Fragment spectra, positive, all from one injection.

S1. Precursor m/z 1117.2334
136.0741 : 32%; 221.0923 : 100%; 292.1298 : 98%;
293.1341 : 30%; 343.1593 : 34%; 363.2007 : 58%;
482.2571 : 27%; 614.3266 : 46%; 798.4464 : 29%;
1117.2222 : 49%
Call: No annotation. RT 4.7 min.

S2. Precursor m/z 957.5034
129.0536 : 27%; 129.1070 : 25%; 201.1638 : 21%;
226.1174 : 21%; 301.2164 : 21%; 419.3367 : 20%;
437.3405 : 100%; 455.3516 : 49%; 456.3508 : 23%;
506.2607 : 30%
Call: Ion formula C48H77O19+; adduct and structure open. RT 4.8 min.

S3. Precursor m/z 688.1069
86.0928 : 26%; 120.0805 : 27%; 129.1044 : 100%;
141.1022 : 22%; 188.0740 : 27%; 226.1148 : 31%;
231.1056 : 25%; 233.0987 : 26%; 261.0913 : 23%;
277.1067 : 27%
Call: Small ions: 120.0805 C8H10N+. Commonly read as 120.0805 (phenylalanine immonium), though other structures fit. RT 4.9 min.

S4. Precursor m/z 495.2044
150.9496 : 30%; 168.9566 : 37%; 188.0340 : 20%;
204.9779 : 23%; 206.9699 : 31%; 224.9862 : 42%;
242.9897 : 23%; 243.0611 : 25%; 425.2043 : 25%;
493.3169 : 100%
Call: Unassigned. RT 6.8 min.

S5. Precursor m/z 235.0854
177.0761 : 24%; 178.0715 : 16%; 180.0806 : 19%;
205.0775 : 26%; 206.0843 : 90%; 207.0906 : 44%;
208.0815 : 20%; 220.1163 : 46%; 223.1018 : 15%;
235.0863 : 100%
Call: Tentative composition C15H11N2O+. This scan alone may not settle the call. RT 4.9 min.

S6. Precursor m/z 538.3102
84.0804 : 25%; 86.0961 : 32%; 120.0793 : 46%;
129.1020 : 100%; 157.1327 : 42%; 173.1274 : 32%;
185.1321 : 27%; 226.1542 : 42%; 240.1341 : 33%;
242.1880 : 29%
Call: Small ions: 86.0961 C5H12N+, 84.0804 C5H10N+. Commonly read as 86.0961 (leucine or isoleucine immonium), 84.0804 (lysine or pipecolate immonium), though other structures fit. RT 5.0 min.

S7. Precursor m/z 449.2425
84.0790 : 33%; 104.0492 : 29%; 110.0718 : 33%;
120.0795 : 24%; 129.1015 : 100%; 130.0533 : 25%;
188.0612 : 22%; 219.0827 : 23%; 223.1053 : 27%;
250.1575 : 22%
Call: Small ions: 104.0492 C7H6N+. RT 4.9 min.

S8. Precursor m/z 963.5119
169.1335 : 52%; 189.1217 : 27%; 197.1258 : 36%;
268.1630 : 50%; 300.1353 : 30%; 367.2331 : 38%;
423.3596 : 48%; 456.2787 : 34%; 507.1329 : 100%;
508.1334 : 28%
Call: Not annotated. RT 5.3 min.

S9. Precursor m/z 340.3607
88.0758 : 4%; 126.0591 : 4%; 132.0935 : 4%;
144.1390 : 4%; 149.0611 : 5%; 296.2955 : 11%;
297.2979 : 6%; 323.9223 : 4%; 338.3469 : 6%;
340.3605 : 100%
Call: Small ions: 88.0758 C4H10NO+. RT 9.4 min.

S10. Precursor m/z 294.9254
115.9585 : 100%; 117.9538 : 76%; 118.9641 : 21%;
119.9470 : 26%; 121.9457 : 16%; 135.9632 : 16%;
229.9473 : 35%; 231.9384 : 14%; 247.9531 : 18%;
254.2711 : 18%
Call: Reads as inorganic or metal-containing ion. RT 13.5 min.

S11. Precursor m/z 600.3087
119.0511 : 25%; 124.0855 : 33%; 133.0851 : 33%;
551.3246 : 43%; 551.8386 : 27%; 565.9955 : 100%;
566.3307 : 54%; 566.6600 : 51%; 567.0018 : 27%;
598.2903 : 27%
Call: No annotation. RT 6.8 min.

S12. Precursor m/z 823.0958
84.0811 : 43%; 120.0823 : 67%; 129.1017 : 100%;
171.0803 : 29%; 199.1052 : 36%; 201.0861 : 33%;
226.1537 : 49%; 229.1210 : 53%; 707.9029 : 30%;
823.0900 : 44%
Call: Small ions: 84.0811 C5H10N+. Commonly read as 84.0811 (lysine or pipecolate immonium), though other structures fit. RT 4.5 min.

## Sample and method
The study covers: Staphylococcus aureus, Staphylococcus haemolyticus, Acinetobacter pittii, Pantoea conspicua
Mass spectrometer: maXis
Material: bacterial isolate extract
Extract: 50% methanol
Method: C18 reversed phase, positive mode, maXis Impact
Data set: Metabolome vs Metagenome Project
Tags: Bacteria, ISS
